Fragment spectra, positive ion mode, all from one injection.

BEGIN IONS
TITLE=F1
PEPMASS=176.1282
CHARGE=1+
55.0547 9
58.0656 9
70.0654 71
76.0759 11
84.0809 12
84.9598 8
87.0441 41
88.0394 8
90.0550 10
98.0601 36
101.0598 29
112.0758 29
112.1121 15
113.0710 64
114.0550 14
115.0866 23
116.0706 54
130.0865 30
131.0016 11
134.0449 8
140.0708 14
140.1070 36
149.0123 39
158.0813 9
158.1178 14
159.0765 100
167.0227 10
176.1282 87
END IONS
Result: C8H18NO3+; most likely C8H17NO3 as [M+H]+. No structure assigned. Eluted at 0.3 min.
Assigned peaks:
m/z 55.0547 C4H7+
m/z 58.0656 C3H8N+
m/z 70.0654 C4H8N+
m/z 76.0759 C3H10NO+
m/z 84.0809 C5H10N+ (C3H8O3 lost)
m/z 87.0441 C4H7O2+ (C4H11NO lost)
m/z 88.0394 C3H6NO2+ (C5H12O lost)
m/z 90.0550 C3H8NO2+ (C5H10O lost)
m/z 98.0601 C5H8NO+ (C3H10O2 lost)
m/z 101.0598 C5H9O2+ (C3H9NO lost)
m/z 112.0758 C6H10NO+ (C2H8O2 lost)
m/z 112.1121 C7H14N+ (CH2O2 + H2O lost)
m/z 114.0550 C5H8NO2+ (C3H10O lost)
m/z 116.0706 C5H10NO2+ (C3H8O lost)
m/z 130.0865 C6H12NO2+ (C2H6O lost)
m/z 140.1070 C8H14NO+ (2 H2O lost)
m/z 158.1178 C8H16NO2+ (H2O lost)
m/z 176.1282 precursor
Possible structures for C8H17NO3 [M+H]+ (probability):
5-(2-hydroxypropylamino)pentanoic acid, CC(O)CNCCCCC(=O)O: 24%
5-(3-hydroxypropylamino)pentanoic acid, O=C(O)CCCCNCCCO: 4%
none of these: 72%

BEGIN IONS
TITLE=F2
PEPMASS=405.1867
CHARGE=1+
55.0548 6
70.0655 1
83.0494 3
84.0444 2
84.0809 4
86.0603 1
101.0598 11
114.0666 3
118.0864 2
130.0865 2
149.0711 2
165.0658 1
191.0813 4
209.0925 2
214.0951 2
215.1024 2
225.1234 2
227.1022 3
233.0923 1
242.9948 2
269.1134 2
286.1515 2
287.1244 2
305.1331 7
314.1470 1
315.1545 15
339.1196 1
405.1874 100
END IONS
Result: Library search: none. Formula candidates: C17H29N2O9+ (score 0.61, explains 91%). Assuming C17H29N2O9+: assigned ions: 339.1196 C15H19N2O7+, 315.1545 C14H23N2O6+, 305.1331 C12H21N2O7+, 287.1244 C12H19N2O6+, 269.1134 C12H17N2O5+, 227.1022 C10H15N2O4+, 225.1234 C11H17N2O3+, 215.1024 C9H15N2O4+, 209.0925 C10H13N2O3+, 191.0813 C10H11N2O2+, 165.0658 C8H9N2O2+, 149.0711 C8H9N2O+, 130.0865 C6H12NO2+, 118.0864 C5H12NO2+, 101.0598 C5H9O2+, 86.0603 C4H8NO+, 84.0809 C5H10N+, 84.0444 C4H6NO+, 83.0494 C5H7O+, 70.0655 C4H8N+, 55.0548 C4H7+. Neutral losses: C6H12O6 to 225.1234. Eluted at 0.3 min.

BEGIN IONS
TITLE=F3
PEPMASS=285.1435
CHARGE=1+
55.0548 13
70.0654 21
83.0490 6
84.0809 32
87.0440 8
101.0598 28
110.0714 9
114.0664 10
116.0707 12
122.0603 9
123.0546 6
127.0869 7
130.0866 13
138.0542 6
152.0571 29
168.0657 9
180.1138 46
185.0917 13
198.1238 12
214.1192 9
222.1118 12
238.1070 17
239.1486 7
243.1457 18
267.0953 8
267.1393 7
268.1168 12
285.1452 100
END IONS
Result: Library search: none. Formula: undetermined. Neutral losses: NH3 to 268.1168. Low-mass fragments fit 168.0657 C8H10NO3+, 130.0866 C6H12NO2+, 127.0869 C6H11N2O+, 122.0603 C7H8NO+, 116.0707 C5H10NO2+, 110.0714 C5H8N3+, 101.0598 C5H9O2+, 87.0440 C4H7O2+, 84.0809 C5H10N+, 70.0654 C4H8N+, 55.0548 C4H7+. Often a marker: 110.0714 (histidine immonium), 84.0809 (lysine or pipecolate immonium), 70.0654 (proline immonium); isomers are possible. Eluted at 0.3 min.

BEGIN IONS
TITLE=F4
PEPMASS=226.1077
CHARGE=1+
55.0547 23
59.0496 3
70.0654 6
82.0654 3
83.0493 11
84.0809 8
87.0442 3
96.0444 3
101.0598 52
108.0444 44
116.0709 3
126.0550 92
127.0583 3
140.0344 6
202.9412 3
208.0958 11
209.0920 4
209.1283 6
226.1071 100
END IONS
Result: C11H16NO4+; most likely C11H15NO4 as [M+H]+. No structure assigned. Eluted at 0.4 min.
Assigned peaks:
m/z 55.0547 C4H7+
m/z 70.0654 C4H8N+
m/z 83.0493 C5H7O+
m/z 84.0809 C5H10N+
m/z 101.0598 C5H9O2+
m/z 108.0444 C6H6NO+
m/z 126.0550 C6H8NO2+
m/z 140.0344 C6H6NO3+ (C5H10O lost)
m/z 226.1071 precursor

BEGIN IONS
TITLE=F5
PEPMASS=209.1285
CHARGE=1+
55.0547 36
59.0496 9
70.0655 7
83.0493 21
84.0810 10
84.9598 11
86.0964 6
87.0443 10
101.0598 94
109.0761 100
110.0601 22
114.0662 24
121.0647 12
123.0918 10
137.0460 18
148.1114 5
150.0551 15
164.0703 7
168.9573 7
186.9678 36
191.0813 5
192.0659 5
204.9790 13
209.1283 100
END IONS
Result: Best ion formula, uncertain: C11H17N2O2+. Eluted at 0.4 min.
Assigned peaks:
m/z 55.0547 C4H7+
m/z 59.0496 C3H7O+
m/z 70.0655 C4H8N+
m/z 83.0493 C5H7O+
m/z 84.0810 C5H10N+
m/z 86.0964 C5H12N+
m/z 87.0443 C4H7O2+
m/z 101.0598 C5H9O2+
m/z 109.0761 C6H9N2+
m/z 110.0601 C6H8NO+ (C5H9NO lost)
m/z 121.0647 C8H9O+ (C3H8N2O lost)
m/z 123.0918 C7H11N2+ (C4H6O2 lost)
m/z 148.1114 C10H14N+ (CH3NO2 lost)
m/z 150.0551 C8H8NO2+ (C3H9N lost)
m/z 164.0703 C9H10NO2+ (C2H7N lost)
m/z 209.1283 precursor

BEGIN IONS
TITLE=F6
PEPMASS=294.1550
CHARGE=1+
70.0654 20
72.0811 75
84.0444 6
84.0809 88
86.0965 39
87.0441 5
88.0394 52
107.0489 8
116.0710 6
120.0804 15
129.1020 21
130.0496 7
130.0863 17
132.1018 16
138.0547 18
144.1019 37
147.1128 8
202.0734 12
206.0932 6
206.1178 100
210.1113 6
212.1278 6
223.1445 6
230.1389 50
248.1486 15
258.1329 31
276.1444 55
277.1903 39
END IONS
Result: C12H24NO7+; most likely C12H23NO7 as [M+H]+. No structure assigned. This scan alone may not settle the call. Eluted at 0.4 min.
Assigned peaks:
m/z 70.0654 C4H8N+
m/z 72.0811 C4H10N+
m/z 84.0444 C4H6NO+
m/z 84.0809 C5H10N+
m/z 86.0965 C5H12N+
m/z 87.0441 C4H7O2+
m/z 88.0394 C3H6NO2+
m/z 107.0489 C7H7O+
m/z 116.0710 C5H10NO2+
m/z 120.0804 C8H10N+
m/z 130.0496 C5H8NO3+
m/z 130.0863 C6H12NO2+
m/z 132.1018 C6H14NO2+
m/z 138.0547 C7H8NO2+
m/z 144.1019 C7H14NO2+
m/z 212.1278 C11H18NO3+ (CH6O4 lost)
m/z 230.1389 C11H20NO4+ (CH2O2 + H2O lost)
m/z 248.1486 C11H22NO5+ (CH2O2 lost)
m/z 258.1329 C12H20NO5+ (2 H2O lost)
m/z 276.1444 C12H22NO6+ (H2O lost)
Possible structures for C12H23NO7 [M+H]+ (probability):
CC(C)CC(NC(C=O)C(O)C(O)C(O)CO)C(=O)O: 15%
CC(C)CC(NCC(=O)C(O)C(O)C(O)CO)C(=O)O: 5%
none of these: 80%

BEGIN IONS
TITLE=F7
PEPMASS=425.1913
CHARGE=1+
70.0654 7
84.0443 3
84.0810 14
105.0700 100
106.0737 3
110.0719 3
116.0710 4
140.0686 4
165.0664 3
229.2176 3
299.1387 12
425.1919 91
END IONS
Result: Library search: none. Formula candidates: C20H29N2O8+ (score 0.47, explains 84%). Low-mass fragments fit 105.0700 C8H9+, 84.0810 C5H10N+, 70.0654 C4H8N+. Eluted at 0.5 min.

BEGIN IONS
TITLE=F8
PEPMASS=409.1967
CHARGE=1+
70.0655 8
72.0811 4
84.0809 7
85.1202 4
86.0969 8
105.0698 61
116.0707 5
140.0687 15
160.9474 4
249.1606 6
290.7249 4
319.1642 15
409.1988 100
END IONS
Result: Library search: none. Formula: undetermined. Low-mass fragments fit 116.0707 C5H10NO2+, 105.0698 C8H9+, 86.0969 C5H12N+, 84.0809 C5H10N+, 72.0811 C4H10N+, 70.0655 C4H8N+. Eluted at 0.5 min.

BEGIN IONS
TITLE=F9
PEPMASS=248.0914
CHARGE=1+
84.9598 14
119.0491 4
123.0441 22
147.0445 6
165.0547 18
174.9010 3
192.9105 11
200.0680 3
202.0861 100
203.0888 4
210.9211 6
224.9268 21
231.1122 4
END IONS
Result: C13H14NO4+; most likely C13H13NO4 as [M+H]+. No structure assigned. This scan alone may not settle the call. Eluted at 1.2 min.
Assigned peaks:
m/z 123.0441 C7H7O2+
m/z 147.0445 C9H7O2+
m/z 165.0547 C9H9O3+ (C4H5NO lost)
m/z 202.0861 C12H12NO2+ (CH2O2 lost)
Possible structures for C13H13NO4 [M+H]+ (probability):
2-(but-2-ynoylamino)-3-(4-hydroxyphenyl)propanoic acid, CC#CC(=O)NC(Cc1ccc(O)cc1)C(=O)O: 36%
none of these: 64%

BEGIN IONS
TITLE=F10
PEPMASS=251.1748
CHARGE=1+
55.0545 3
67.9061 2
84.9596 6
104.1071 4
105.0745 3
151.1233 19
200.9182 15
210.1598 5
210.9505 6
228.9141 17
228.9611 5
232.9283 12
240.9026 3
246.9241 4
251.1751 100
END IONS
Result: Best ion formula, uncertain: C14H23N2O2+. This scan alone may not settle the call. Eluted at 2.0 min.

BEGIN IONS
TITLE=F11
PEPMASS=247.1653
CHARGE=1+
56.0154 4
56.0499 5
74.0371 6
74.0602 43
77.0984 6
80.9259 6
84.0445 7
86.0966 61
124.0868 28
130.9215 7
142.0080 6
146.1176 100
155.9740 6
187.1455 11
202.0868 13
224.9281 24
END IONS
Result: Composition C12H19N6+; not identified further. This scan alone may not settle the call. Much of the strong signal is not assigned to this ion. Eluted at 2.1 min.

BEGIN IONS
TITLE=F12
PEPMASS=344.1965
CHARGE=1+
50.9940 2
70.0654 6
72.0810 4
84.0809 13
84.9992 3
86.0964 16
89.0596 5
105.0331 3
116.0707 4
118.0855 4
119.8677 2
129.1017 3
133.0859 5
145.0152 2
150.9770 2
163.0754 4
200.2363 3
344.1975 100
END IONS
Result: Best ion formula, uncertain: C19H26N3O3+. This ion alone may not settle the call. Eluted at 2.4 min.
Assigned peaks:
m/z 70.0654 C4H8N+
m/z 72.0810 C4H10N+
m/z 84.0809 C5H10N+
m/z 86.0964 C5H12N+
m/z 105.0331 C7H5O+
m/z 116.0707 C5H10NO2+
m/z 118.0855 C5H12NO2+
m/z 129.1017 C6H13N2O+
m/z 163.0754 C10H11O2+
m/z 344.1975 precursor

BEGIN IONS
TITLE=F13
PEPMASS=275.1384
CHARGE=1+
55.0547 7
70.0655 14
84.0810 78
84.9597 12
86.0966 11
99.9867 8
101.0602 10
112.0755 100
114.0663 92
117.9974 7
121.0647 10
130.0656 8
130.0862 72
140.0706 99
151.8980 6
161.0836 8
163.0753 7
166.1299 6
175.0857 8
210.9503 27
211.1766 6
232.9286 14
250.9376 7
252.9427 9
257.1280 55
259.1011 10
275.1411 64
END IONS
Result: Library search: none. Formula: undetermined. Neutral losses: H2O to 257.1280. Low-mass fragments fit 140.0706 C7H10NO2+, 130.0862 C6H12NO2+, 130.0656 C9H8N+, 121.0647 C8H9O+, 114.0663 C4H8N3O+, 101.0602 C5H9O2+, 86.0966 C5H12N+, 84.0810 C5H10N+, 70.0655 C4H8N+, 55.0547 C4H7+. Often a marker: 84.0810 (lysine or pipecolate immonium); isomers are possible. Eluted at 2.5 min.

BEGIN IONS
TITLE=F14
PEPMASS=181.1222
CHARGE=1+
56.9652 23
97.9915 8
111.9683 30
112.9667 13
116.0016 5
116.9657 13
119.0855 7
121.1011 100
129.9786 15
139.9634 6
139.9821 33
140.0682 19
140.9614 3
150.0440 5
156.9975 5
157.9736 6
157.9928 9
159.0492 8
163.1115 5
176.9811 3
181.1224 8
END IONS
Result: Composition C11H17O2+; not identified further. Much of the strong signal is not assigned to this ion. Eluted at 2.7 min.

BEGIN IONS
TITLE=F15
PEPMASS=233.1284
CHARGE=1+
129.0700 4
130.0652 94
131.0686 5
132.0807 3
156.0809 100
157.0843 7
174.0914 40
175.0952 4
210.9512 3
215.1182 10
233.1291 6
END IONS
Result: [M+H]+ of C13H16N2O2; best candidate, uncertain: N-acetyl-l-tryptophanol, CC(=O)NC(CO)Cc1c[nH]c2ccccc12. Eluted at 2.8 min.
Assigned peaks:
m/z 129.0700 C10H9+
m/z 130.0652 C9H8N+
m/z 156.0809 C11H10N+ (C2H7NO2 lost)
m/z 174.0914 C11H12NO+ (C2H5NO lost)
m/z 215.1182 C13H15N2O+ (H2O lost)
m/z 233.1291 precursor
Possible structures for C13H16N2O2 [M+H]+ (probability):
N-acetyl-l-tryptophanol, CC(=O)NC(CO)Cc1c[nH]c2ccccc12: 62%
none of these: 38%

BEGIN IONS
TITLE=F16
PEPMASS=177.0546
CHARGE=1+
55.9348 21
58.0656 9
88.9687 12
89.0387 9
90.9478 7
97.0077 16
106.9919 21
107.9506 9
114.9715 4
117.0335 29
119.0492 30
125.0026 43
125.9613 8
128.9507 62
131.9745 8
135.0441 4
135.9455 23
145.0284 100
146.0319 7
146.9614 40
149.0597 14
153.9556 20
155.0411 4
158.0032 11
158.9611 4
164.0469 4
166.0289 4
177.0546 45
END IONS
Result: Best ion formula, uncertain: C10H9O3+. Eluted at 2.9 min.

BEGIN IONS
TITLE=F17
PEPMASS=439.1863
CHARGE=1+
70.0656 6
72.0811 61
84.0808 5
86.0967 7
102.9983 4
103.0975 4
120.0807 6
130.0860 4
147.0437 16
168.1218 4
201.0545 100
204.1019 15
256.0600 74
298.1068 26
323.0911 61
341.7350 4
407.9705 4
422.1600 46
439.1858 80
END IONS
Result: C24H27N2O6+; most likely C24H26N2O6 as [M+H]+. No structure assigned. Eluted at 3.0 min.
Assigned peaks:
m/z 70.0656 C4H8N+
m/z 72.0811 C4H10N+
m/z 84.0808 C5H10N+
m/z 86.0967 C5H12N+
m/z 120.0807 C8H10N+
m/z 147.0437 C9H7O2+
m/z 201.0545 C12H9O3+
m/z 204.1019 C12H14NO2+
m/z 256.0600 C14H10NO4+
m/z 298.1068 C17H16NO4+
m/z 323.0911 C19H15O5+
m/z 422.1600 C24H24NO6+ (NH3 lost)
m/z 439.1858 precursor

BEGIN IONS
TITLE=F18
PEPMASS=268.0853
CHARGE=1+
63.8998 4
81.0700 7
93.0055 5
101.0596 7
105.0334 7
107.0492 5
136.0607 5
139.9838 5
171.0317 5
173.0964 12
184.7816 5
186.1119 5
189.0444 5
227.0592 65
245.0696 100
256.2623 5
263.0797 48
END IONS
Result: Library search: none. Formula: undetermined. Low-mass fragments fit 107.0492 C7H7O+, 81.0700 C6H9+. Eluted at 3.3 min.

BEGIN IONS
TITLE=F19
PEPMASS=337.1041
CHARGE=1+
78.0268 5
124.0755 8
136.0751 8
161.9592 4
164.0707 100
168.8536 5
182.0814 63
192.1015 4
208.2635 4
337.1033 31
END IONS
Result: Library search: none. Formula candidates: C15H17N2O7+ (score 0.17, explains 75%). Eluted at 3.3 min.

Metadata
Source: Mus musculus
MS platform: Q Exactive
Preparation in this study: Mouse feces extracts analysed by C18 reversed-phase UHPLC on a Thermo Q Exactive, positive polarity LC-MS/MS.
Medium: normal chow diet
Material: feces
Genotype: Fpr1 knockout
Data set: SEED - Fpr1
Keywords: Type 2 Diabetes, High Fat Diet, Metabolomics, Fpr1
